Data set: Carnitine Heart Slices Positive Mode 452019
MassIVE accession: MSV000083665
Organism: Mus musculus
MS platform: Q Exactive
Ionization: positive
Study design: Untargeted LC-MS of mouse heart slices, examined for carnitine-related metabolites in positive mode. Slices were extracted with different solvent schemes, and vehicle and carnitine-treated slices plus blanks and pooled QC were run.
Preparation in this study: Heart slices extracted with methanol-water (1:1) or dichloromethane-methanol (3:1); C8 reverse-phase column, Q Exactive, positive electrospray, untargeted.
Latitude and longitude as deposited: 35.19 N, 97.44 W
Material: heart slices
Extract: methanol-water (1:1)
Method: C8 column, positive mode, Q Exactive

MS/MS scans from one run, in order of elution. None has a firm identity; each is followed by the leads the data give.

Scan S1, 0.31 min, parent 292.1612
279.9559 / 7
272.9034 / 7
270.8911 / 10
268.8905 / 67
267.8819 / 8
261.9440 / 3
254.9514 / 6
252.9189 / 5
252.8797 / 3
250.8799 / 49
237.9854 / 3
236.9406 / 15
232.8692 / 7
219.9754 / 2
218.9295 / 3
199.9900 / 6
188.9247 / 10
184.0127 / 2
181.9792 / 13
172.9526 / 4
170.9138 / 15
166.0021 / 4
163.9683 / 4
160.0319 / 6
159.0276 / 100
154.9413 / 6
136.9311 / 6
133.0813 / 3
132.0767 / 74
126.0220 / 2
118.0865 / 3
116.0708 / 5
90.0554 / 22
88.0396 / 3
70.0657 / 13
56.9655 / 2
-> By mass alone: 90.0554 C3H8NO2+, 70.0657 C4H8N+.

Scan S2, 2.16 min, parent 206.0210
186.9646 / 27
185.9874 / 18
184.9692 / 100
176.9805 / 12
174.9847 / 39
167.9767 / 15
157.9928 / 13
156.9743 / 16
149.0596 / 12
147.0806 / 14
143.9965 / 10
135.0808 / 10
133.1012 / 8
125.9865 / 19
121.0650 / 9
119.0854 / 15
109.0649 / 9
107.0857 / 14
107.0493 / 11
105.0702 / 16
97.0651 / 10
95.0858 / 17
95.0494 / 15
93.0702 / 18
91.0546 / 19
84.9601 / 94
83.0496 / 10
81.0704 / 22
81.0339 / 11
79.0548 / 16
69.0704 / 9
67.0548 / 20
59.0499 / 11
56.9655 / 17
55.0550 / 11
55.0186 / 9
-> Ion C8H9KNO3+, likely [M+K]+ of C8H9NO3; structure open. Much of the strong signal is not assigned to this ion.

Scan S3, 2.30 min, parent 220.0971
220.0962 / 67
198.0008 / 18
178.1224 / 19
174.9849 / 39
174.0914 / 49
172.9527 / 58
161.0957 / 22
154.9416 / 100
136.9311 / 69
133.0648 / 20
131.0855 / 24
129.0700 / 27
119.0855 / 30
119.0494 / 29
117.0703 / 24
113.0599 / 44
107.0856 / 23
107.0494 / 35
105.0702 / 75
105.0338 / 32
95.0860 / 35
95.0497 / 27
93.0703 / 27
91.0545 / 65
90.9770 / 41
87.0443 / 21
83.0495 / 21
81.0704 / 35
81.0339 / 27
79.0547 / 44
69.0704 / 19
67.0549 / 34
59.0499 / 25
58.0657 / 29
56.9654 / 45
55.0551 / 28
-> Ion formula probably C12H14NO3+. (p = 0.69).
Annotated peaks: m/z 55.0551 C4H7+; m/z 58.0657 C3H8N+; m/z 59.0499 C3H7O+; m/z 67.0549 C5H7+; m/z 69.0704 C5H9+; m/z 79.0547 C6H7+; m/z 81.0339 C5H5O+; m/z 81.0704 C6H9+; m/z 83.0495 C5H7O+; m/z 87.0443 C4H7O2+; m/z 91.0545 C7H7+; m/z 93.0703 C7H9+; m/z 95.0497 C6H7O+; m/z 95.0860 C7H11+; m/z 105.0338 C7H5O+; m/z 105.0702 C8H9+; m/z 107.0494 C7H7O+; m/z 107.0856 C8H11+; m/z 113.0599 C6H9O2+; m/z 117.0703 C9H9+; m/z 119.0494 C8H7O+; m/z 119.0855 C9H11+; m/z 129.0700 C10H9+; m/z 131.0855 C10H11+; m/z 133.0648 C9H9O+; m/z 161.0957 C11H13O+; m/z 174.0914 C11H12NO+; m/z 220.0962 C12H14NO3+ (precursor)

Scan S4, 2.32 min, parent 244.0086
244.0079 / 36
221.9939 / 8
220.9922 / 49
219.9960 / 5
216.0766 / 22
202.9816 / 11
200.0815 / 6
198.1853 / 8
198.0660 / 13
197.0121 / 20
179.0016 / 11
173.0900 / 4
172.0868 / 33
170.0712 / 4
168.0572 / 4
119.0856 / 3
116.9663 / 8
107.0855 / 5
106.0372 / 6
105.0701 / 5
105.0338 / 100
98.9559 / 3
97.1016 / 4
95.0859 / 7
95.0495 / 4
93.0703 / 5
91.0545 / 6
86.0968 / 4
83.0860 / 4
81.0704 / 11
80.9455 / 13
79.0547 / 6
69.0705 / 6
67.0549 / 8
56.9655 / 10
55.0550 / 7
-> No annotation.

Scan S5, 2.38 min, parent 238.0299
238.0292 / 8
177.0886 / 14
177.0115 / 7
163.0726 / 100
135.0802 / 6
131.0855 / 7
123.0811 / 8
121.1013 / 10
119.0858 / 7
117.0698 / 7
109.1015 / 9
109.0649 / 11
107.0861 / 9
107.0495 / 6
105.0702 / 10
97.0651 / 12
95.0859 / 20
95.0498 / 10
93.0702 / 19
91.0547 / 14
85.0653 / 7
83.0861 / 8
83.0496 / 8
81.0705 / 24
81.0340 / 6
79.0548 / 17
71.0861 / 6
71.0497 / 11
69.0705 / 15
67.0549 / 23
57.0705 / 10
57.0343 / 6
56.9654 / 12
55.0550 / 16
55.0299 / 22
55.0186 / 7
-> Ion formula probably C12H9NNaOS+. Another ion of the same compound would help confirm this.

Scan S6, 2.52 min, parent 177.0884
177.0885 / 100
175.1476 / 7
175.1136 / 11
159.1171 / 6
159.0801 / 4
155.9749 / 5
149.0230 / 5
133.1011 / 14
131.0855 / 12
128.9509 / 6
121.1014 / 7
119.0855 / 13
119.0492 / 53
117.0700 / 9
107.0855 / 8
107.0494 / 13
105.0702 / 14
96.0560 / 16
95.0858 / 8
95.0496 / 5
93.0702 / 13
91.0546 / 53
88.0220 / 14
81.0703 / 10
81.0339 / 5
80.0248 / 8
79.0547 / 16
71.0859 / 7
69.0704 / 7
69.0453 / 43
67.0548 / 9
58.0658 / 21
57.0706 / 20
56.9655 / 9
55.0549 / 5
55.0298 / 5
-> Ion formula probably C7H9N6+. This spectrum alone may not be enough to confirm it.

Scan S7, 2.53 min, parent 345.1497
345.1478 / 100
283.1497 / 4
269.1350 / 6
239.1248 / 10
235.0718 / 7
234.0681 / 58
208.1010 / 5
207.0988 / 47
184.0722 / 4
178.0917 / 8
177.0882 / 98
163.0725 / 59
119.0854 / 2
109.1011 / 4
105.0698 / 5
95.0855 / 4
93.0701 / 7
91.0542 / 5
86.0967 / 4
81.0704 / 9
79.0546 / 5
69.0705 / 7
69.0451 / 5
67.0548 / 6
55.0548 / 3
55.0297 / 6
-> By mass alone: 105.0698 C8H9+, 93.0701 C7H9+, 91.0542 C7H7+, 81.0704 C6H9+, 79.0546 C6H7+, 69.0705 C5H9+, 69.0451 C3H5N2+, 67.0548 C5H7+, 55.0297 C2H3N2+.

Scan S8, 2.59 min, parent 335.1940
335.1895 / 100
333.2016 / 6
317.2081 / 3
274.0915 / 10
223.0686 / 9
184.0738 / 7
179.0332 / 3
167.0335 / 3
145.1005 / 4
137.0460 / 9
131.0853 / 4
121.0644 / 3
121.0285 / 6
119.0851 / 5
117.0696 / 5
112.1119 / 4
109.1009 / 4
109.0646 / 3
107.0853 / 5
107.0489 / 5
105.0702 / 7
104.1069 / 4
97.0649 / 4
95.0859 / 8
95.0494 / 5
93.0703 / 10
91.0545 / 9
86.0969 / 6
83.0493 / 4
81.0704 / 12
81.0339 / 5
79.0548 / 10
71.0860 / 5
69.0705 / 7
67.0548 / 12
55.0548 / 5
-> By mass alone: 131.0853 C10H11+, 119.0851 C9H11+, 117.0696 C9H9+, 112.1119 C7H14N+, 109.1009 C8H13+, 107.0853 C8H11+, 105.0702 C8H9+, 104.1069 C5H14NO+, 97.0649 C6H9O+, 95.0859 C7H11+, 95.0494 C6H7O+, 93.0703 C7H9+, 91.0545 C7H7+, 86.0969 C5H12N+, 83.0493 C5H7O+, 81.0704 C6H9+, 81.0339 C5H5O+, 79.0548 C6H7+, 71.0860 C5H11+, 69.0705 C5H9+, 67.0548 C5H7+, 55.0548 C4H7+. Possible markers: 104.1069 (choline), 91.0545 (benzyl or tropylium).

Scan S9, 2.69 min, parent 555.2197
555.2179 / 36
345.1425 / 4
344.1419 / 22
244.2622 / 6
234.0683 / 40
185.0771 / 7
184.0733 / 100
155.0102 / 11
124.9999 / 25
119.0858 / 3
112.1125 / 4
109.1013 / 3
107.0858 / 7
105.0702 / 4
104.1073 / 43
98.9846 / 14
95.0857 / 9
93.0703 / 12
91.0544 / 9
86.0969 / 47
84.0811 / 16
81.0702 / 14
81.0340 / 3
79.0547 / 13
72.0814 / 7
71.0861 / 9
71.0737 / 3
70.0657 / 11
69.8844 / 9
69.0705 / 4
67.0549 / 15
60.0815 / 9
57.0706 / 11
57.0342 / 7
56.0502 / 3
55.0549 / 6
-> By mass alone: 107.0858 C8H11+, 104.1073 C5H14NO+, 95.0857 C7H11+, 93.0703 C7H9+, 91.0544 C7H7+, 86.0969 C5H12N+, 84.0811 C5H10N+, 81.0702 C6H9+, 79.0547 C6H7+, 72.0814 C4H10N+, 71.0861 C5H11+, 70.0657 C4H8N+, 67.0549 C5H7+, 60.0815 C3H10N+, 57.0706 C4H9+, 57.0342 C3H5O+, 55.0549 C4H7+. Possible markers: 104.1073 (choline), 84.0811 (lysine or pipecolate immonium).

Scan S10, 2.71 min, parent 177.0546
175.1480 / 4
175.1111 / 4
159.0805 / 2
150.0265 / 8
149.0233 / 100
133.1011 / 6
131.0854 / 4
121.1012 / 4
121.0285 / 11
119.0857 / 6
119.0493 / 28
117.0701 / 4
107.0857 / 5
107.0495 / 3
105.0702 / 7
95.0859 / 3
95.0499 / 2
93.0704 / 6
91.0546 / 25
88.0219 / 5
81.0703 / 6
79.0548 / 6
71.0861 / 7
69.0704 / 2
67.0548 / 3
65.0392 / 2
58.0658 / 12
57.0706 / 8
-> Ion formula probably C10H9O3+. (p = 0.70).
Ranked candidates for C10H10O4 [M+H-H2O]+: Monoethyl phthalate, CCOC(=O)c1ccccc1C(=O)O: 0.11; not listed: 0.89
Annotated peaks: m/z 79.0548 C6H7+; m/z 91.0546 C7H7+; m/z 93.0704 C7H9+; m/z 105.0702 C8H9+; m/z 119.0493 C8H7O+; m/z 121.0285 C7H5O2+; m/z 149.0233 C8H5O3+

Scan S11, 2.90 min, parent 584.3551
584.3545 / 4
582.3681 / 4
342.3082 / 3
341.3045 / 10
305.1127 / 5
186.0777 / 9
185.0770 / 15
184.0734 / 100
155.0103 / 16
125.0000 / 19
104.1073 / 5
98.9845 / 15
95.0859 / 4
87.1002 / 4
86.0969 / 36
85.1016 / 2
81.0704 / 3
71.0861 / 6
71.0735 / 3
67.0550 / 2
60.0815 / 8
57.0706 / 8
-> Ion formula probably C27H55NO10P+. Another ion of the same compound would help confirm this. (p = 0.68).
Annotated peaks: m/z 57.0706 C4H9+; m/z 60.0815 C3H10N+; m/z 71.0861 C5H11+; m/z 86.0969 C5H12N+; m/z 95.0859 C7H11+; m/z 98.9845 H4O4P+; m/z 104.1073 C5H14NO+; m/z 125.0000 C2H6O4P+; m/z 155.0103 C3H8O5P+; m/z 184.0734 C5H15NO4P+; m/z 341.3045 C21H41O3+; m/z 584.3545 C27H55NO10P+ (precursor)

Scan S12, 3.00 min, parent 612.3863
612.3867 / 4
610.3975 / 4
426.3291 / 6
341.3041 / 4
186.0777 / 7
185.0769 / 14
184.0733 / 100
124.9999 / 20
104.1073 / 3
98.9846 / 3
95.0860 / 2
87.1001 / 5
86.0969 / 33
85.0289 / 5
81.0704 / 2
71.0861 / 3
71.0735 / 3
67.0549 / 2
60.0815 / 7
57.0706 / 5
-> Ion C29H59NO10P+, likely [M+H]+ of C29H58NO10P; structure open. (p = 0.74).
Annotated peaks: m/z 57.0706 C4H9+; m/z 60.0815 C3H10N+; m/z 85.0289 C4H5O2+; m/z 86.0969 C5H12N+; m/z 124.9999 C2H6O4P+; m/z 184.0733 C5H15NO4P+; m/z 612.3867 C29H59NO10P+ (precursor)

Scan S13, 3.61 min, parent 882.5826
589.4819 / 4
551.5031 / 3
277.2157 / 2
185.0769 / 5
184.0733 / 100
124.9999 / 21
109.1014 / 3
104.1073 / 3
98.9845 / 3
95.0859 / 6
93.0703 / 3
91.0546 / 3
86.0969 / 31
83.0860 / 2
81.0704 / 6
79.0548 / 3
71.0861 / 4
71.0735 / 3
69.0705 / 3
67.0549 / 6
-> By mass alone: 95.0859 C7H11+, 86.0969 C5H12N+, 81.0704 C6H9+, 67.0549 C5H7+.

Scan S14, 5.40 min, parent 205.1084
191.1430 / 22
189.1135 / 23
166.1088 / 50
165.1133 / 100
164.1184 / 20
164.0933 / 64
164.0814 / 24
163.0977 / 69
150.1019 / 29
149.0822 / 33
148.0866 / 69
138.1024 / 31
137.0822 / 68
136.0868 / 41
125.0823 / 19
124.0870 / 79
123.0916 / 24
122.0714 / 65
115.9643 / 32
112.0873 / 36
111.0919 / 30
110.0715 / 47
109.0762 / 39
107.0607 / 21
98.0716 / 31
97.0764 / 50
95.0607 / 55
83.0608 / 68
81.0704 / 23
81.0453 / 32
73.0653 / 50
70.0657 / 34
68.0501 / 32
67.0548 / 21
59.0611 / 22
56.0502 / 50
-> Precursor loses C2H2O to 163.0977. Tentative formulas, best first: C10H13N4O+ (86% of fragment height). Assuming C10H13N4O+: fragment formulas: 164.0814 C8H10N3O+, 163.0977 C8H11N4+, 149.0822 C7H9N4+, 148.0866 C8H10N3+, 138.1024 C7H12N3+, 137.0822 C6H9N4+, 136.0868 C7H10N3+, 125.0823 C5H9N4+, 124.0870 C6H10N3+, 123.0916 C7H11N2+, 122.0714 C6H8N3+, 112.0873 C5H10N3+, 111.0919 C6H11N2+, 110.0715 C5H8N3+, 109.0762 C6H9N2+, 107.0607 C6H7N2+, 98.0716 C4H8N3+, 97.0764 C5H9N2+, 95.0607 C5H7N2+, 83.0608 C4H7N2+, 81.0704 C6H9+, 81.0453 C4H5N2+, 73.0653 C4H9O+, 70.0657 C4H8N+, 68.0501 C4H6N+, 67.0548 C5H7+, 59.0611 C2H7N2+, 56.0502 C3H6N+.

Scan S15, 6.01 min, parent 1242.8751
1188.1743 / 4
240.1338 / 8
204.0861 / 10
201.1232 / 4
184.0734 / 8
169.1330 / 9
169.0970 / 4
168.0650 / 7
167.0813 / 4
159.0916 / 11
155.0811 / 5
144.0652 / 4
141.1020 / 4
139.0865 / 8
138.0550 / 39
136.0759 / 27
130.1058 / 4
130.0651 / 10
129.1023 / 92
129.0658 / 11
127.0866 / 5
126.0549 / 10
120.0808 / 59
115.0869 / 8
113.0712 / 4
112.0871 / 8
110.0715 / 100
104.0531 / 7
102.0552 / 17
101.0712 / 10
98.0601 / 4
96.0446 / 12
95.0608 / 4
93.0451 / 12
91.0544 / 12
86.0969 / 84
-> By mass alone: 159.0916 C10H11N2+, 136.0759 C8H10NO+, 130.0651 C9H8N+, 129.0658 C5H9N2O2+, 120.0808 C8H10N+, 115.0869 C5H11N2O+, 112.0871 C5H10N3+, 110.0715 C5H8N3+, 102.0552 C4H8NO2+, 101.0712 C4H9N2O+, 96.0446 C5H6NO+, 93.0451 C5H5N2+, 91.0544 C7H7+, 86.0969 C5H12N+. Possible markers: 136.0759 (tyrosine immonium), 120.0808 (phenylalanine immonium), 110.0715 (histidine immonium).

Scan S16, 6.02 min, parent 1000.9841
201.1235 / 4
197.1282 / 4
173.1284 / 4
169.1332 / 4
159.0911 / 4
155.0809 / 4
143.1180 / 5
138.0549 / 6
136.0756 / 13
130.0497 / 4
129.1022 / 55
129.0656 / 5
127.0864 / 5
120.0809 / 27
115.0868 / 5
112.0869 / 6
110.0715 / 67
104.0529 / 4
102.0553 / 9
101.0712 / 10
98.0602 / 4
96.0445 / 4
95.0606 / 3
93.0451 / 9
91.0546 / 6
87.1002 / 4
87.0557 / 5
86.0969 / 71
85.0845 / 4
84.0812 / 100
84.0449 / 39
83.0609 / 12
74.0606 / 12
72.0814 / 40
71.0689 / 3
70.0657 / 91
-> By mass alone: 120.0809 C8H10N+, 115.0868 C5H11N2O+, 112.0869 C5H10N3+, 110.0715 C5H8N3+, 102.0553 C4H8NO2+, 101.0712 C4H9N2O+, 93.0451 C5H5N2+, 91.0546 C7H7+, 87.0557 C3H7N2O+, 86.0969 C5H12N+, 84.0812 C5H10N+, 84.0449 C4H6NO+, 83.0609 C4H7N2+, 74.0606 C3H8NO+, 72.0814 C4H10N+, 70.0657 C4H8N+. Possible markers: 120.0809 (phenylalanine immonium), 110.0715 (histidine immonium), 86.0969 (leucine or isoleucine immonium).
